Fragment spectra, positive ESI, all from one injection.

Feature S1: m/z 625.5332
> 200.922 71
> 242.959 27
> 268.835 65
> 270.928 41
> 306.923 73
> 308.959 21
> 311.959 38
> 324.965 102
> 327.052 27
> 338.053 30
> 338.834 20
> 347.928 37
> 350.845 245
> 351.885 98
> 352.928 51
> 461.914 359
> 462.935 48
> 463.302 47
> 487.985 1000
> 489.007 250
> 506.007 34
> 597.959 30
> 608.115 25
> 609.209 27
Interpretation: Reads as inorganic or metal-containing ion. Estimated probability 0.65. RT 381 s.

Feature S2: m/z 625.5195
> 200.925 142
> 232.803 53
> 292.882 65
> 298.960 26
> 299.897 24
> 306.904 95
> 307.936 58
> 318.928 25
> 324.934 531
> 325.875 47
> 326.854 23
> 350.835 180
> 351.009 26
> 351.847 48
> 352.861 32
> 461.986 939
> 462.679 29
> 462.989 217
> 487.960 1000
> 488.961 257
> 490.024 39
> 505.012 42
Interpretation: Reads as inorganic or metal-containing ion. Estimated probability 0.65. RT 373 s.

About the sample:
Organism or sample type: Fungi
MS platform: amaZon X
Preparation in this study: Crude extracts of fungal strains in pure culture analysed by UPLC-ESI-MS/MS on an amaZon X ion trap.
Material: crude extract of pure fungal culture
Method: UPLC-ESI-MS/MS, amaZon X
Setting: root endosphere isolate
Dataset: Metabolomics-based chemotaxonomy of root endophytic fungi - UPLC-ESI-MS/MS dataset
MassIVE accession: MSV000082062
